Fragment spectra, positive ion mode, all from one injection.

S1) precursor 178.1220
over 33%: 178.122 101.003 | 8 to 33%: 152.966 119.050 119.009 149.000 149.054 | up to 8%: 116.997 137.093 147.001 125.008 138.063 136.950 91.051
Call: Best ion formula, uncertain: C11H16NO+. Eluted at 6.7 min.

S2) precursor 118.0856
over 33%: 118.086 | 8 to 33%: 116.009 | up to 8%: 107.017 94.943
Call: Best ion formula, uncertain: C5H12NO2+. This scan alone may not settle the call. Eluted at 6.6 min.

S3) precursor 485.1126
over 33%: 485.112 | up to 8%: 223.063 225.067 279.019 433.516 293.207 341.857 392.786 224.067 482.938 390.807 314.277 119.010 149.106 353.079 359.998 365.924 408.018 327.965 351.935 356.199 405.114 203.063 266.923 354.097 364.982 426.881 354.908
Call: Best ion formula, uncertain: C23H21F3N2NaO3S+. This ion alone may not settle the call. Eluted at 6.6 min.

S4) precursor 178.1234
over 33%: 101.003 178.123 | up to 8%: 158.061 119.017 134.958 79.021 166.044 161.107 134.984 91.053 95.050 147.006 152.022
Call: Best ion formula, uncertain: C11H16NO+. This scan alone may not settle the call. Much of the strong signal is not assigned to this ion. Eluted at 6.9 min.

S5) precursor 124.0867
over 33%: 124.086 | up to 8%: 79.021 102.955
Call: Best ion formula, uncertain: C6H10N3+. This scan alone may not settle the call. Eluted at 6.7 min.

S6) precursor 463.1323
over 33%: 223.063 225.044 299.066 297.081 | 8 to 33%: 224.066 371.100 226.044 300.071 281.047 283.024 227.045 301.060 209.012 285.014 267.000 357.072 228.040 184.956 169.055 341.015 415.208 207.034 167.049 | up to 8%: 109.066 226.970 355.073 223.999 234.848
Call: Best ion formula, uncertain: C23H22F3N2O3S+. This scan alone may not settle the call. Estimated probability 0.80. Eluted at 6.6 min.
Fragment ions: 109.066: C4H10FO2+ | 223.999: C7H5F3NO2S+ | 283.024: C13H9F2O3S+

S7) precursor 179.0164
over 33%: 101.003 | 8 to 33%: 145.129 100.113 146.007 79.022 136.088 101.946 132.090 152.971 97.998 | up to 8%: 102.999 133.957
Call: The ion is C4H12NaO2S2+. This scan alone may not settle the call. Estimated probability 0.91. Eluted at 6.7 min.
Fragment ions: 101.003: C2H6NaOS+

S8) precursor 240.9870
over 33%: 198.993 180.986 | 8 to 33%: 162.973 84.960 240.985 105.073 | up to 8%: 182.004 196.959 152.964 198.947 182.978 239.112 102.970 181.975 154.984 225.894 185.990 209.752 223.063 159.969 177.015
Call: Reads as inorganic or metal-containing ion. Estimated probability 0.80. Eluted at 6.6 min.

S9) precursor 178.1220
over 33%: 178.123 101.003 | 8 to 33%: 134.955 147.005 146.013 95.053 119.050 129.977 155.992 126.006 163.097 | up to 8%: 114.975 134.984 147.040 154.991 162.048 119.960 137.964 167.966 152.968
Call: Best ion formula, uncertain: C11H16NO+. This scan alone may not settle the call. Much of the strong signal is not assigned to this ion. Eluted at 6.8 min.

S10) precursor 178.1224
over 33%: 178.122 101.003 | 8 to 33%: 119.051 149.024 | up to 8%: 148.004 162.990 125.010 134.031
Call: Best ion formula, uncertain: C11H16NO+. This scan alone may not settle the call. Much of the strong signal is not assigned to this ion. Eluted at 6.8 min.

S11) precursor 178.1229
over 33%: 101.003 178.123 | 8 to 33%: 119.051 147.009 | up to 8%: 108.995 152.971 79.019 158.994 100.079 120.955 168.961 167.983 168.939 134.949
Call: Best ion formula, uncertain: C11H16NO+. This scan alone may not settle the call. Much of the strong signal is not assigned to this ion. Eluted at 6.8 min.

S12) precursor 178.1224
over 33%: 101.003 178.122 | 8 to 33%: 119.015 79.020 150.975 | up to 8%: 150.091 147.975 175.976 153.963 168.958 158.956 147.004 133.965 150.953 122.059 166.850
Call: Best ion formula, uncertain: C11H16NO+. Much of the strong signal is not assigned to this ion. Eluted at 6.9 min.

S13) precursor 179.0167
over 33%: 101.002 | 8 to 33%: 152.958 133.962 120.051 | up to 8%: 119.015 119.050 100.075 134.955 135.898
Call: Best ion formula, uncertain: C4H12NaO2S2+. The call may need more than this one scan. Estimated probability 0.66. Eluted at 6.8 min.
Fragment ions: 101.002: C2H6NaOS+ | 134.955: CH4NaO2S2+

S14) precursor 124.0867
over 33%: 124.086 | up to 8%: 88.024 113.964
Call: Best ion formula, uncertain: C6H10N3+. This scan alone may not settle the call. Eluted at 6.7 min.

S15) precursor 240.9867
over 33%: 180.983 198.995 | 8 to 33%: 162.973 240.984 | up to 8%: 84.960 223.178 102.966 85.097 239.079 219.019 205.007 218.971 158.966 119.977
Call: Reads as inorganic or metal-containing ion. Estimated probability 0.80. Eluted at 6.7 min.

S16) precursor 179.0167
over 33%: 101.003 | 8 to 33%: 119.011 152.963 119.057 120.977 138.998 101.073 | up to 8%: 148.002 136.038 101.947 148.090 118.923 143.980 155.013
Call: The ion is C4H12NaO2S2+. This scan alone may not settle the call. Estimated probability 0.91. Eluted at 6.6 min.
Fragment ions: 101.003: C2H6NaOS+

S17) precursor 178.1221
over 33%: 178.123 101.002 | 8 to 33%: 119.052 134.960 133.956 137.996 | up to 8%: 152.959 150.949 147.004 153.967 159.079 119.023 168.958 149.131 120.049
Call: Best ion formula, uncertain: C11H16NO+. This scan alone may not settle the call. Eluted at 6.7 min.

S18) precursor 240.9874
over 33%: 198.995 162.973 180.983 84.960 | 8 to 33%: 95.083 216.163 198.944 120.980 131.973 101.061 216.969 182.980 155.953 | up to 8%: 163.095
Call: Reads as inorganic or metal-containing ion. Estimated probability 0.80. Eluted at 6.6 min.

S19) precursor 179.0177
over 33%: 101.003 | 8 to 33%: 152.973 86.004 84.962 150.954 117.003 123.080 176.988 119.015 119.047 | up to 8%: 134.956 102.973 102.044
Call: The ion is C4H12NaO2S2+. This scan alone may not settle the call. Estimated probability 0.90. Eluted at 6.7 min.
Fragment ions: 101.003: C2H6NaOS+

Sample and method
Acquired on: maXis
Run type: blank
Project: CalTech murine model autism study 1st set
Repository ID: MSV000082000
